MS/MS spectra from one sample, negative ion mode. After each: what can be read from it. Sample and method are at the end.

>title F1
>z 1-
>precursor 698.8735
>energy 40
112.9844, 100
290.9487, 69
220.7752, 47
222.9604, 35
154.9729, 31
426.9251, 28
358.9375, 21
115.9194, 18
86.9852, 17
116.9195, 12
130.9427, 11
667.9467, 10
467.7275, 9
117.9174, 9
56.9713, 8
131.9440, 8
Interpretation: Likely inorganic or metal-containing ion. Estimated probability 0.80. Observed at 11.0 min.

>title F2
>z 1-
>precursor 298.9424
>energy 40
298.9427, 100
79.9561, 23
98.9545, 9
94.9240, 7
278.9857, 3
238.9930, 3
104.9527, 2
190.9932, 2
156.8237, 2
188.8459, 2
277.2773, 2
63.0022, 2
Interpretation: Likely inorganic or metal-containing ion. Estimated probability 0.80. Observed at 10.9 min.

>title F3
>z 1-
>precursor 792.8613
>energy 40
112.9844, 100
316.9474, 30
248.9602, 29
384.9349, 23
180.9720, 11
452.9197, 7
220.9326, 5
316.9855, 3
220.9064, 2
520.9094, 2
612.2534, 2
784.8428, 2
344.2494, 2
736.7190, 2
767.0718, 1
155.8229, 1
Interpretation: Probably not a sample metabolite as such: salt cluster ion, C12H8O20F6Na9-. Estimated probability 0.64. Observed at 10.9 min.

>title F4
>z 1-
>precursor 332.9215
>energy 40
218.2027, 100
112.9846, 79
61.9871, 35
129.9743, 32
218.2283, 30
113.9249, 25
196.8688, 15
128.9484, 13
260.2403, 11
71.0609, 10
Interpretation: Likely inorganic or metal-containing ion. Estimated probability 0.80. Observed at 10.9 min.

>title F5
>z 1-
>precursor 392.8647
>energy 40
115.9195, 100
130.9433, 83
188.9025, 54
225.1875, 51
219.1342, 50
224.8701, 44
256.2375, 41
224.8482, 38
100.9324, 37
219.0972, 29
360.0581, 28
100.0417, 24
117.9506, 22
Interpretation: Likely inorganic or metal-containing ion. Estimated probability 0.80. The spectrum may be mixed. Observed at 10.9 min.

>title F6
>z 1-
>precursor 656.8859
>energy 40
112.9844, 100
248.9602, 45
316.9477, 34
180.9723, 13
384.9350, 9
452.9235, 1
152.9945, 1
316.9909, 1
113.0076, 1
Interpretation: Likely inorganic or metal-containing ion. Estimated probability 0.80. Observed at 11.0 min.

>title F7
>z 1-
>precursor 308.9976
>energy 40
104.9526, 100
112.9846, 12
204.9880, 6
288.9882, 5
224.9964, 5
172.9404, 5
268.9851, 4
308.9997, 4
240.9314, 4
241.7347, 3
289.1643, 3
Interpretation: Likely inorganic or metal-containing ion. Estimated probability 0.80. The spectrum may be mixed. Observed at 11.0 min.

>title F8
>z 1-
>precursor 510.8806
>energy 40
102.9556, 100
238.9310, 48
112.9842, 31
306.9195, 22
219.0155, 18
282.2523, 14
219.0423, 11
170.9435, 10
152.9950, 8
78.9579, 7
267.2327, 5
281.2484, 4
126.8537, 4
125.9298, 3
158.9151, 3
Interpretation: Likely inorganic or metal-containing ion. Estimated probability 0.80. Observed at 10.9 min.

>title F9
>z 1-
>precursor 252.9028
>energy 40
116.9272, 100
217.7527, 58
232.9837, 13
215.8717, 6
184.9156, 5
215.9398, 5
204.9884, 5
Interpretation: Likely inorganic or metal-containing ion. Estimated probability 0.80. The spectrum may be mixed. Observed at 11.0 min.

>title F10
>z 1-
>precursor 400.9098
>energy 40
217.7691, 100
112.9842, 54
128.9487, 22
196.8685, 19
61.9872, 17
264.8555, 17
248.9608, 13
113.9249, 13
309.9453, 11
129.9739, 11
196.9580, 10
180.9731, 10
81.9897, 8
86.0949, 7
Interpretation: Likely inorganic or metal-containing ion. Estimated probability 0.80. The spectrum may be mixed. Observed at 11.0 min.

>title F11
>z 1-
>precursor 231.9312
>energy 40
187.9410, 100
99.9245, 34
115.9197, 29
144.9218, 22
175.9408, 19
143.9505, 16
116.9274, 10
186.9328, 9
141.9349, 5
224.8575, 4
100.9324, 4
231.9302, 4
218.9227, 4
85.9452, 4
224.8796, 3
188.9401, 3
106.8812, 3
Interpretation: Likely inorganic or metal-containing ion. Estimated probability 0.80. Observed at 11.0 min.

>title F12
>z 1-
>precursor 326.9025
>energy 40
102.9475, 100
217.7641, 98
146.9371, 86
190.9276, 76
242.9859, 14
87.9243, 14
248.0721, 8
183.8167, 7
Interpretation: Likely inorganic or metal-containing ion. Estimated probability 0.80. Observed at 11.0 min.

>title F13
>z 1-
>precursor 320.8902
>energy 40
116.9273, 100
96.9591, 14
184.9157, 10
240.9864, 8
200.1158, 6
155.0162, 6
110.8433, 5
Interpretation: Likely inorganic or metal-containing ion. Estimated probability 0.80. Observed at 11.0 min.

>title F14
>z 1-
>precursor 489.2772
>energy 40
283.1103, 100 [C14H20O4P-]
253.2172, 16 [C16H29O2-]
421.2365, 10
267.0780, 5
489.2776, 5 [C28H42O5P- precursor]
148.9561, 4
152.9953, 4
300.0748, 3
284.1142, 2
283.0728, 2
284.9325, 2
78.9580, 2
167.0106, 2
268.0875, 2
216.9435, 1
283.0803, 1
318.9860, 1
166.0805, 1
Interpretation: Ion C28H42O5P-, likely [M-H]- of C28H43O5P; structure open. This scan alone may not settle the call. Estimated probability 0.72. Observed at 10.8 min.

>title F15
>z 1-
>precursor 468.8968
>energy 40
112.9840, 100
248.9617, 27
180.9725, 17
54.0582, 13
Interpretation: Probably not a sample metabolite as such: salt cluster ion, C7H3O10F6Na3K-. Estimated probability 0.67. Observed at 10.8 min.

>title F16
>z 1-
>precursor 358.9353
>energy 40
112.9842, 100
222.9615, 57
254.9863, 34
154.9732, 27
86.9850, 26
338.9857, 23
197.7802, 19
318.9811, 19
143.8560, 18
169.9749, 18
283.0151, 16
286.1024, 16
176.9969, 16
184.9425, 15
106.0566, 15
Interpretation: Likely inorganic or metal-containing ion. Estimated probability 0.80. Observed at 10.9 min.

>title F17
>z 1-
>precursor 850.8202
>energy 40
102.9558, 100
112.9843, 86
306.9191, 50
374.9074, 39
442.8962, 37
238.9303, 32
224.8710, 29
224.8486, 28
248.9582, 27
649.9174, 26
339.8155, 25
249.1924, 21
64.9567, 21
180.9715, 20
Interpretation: Probably not a sample metabolite as such: salt cluster ion, C12H12O24ClNa12-. Estimated probability 0.80. Observed at 10.9 min.

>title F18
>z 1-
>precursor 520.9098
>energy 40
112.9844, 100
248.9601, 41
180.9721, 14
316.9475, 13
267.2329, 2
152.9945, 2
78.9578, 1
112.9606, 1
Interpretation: Likely inorganic or metal-containing ion. Estimated probability 0.80. Observed at 10.9 min.

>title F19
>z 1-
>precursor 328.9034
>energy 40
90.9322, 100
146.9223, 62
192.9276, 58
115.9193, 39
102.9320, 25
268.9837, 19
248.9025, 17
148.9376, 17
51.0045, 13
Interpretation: Likely inorganic or metal-containing ion. Estimated probability 0.80. Observed at 10.9 min.

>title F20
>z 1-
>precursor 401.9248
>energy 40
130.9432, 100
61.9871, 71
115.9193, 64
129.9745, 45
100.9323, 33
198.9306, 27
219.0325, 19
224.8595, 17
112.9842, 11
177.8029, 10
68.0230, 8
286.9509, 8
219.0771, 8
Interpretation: Likely inorganic or metal-containing ion. Estimated probability 0.80. Observed at 11.0 min.

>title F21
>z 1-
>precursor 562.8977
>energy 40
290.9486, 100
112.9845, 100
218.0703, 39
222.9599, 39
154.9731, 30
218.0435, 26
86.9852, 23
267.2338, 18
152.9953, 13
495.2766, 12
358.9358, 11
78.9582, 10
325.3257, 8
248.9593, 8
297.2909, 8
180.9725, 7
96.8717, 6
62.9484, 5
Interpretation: Likely inorganic or metal-containing ion. Estimated probability 0.80. Observed at 11.0 min.

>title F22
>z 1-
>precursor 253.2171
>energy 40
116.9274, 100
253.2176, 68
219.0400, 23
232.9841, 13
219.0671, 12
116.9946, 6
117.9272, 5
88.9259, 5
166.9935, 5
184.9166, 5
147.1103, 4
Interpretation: Composition C16H29O2-; not identified further. May be an in-source fragment. Some main peaks are unassigned, so the spectrum may be mixed. The spectrum may be mixed. Observed at 11.0 min.

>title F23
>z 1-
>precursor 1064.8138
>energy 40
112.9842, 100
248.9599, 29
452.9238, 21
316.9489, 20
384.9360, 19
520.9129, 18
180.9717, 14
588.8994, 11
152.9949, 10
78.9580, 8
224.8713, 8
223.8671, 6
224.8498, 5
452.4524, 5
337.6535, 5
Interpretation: Probably not a sample metabolite as such: salt cluster ion, C16H12O28F6Na13-. Estimated probability 0.74. Observed at 10.9 min.

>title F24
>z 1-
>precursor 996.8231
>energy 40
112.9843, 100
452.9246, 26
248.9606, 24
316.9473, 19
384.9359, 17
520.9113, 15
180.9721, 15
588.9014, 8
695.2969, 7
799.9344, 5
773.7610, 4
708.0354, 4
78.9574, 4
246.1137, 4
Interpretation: Probably not a sample metabolite as such: salt cluster ion, C15H11O26F6Na12-. Estimated probability 0.84. Observed at 10.9 min.

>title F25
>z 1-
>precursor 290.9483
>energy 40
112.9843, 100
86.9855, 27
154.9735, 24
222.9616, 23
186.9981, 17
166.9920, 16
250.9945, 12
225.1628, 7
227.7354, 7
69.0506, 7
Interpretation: Likely inorganic or metal-containing ion. Estimated probability 0.80. Observed at 10.9 min.

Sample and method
Source: Edwardsiella tarda
MS platform: Agilent 6470A
Preparation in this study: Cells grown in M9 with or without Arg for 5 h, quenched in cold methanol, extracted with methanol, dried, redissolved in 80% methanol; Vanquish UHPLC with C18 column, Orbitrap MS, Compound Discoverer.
Run details: treatment: exogenous L-arginine; material: Bacterial cells; strain: ATCC 15947; time: 5 h; medium: M9 minimal medium
Data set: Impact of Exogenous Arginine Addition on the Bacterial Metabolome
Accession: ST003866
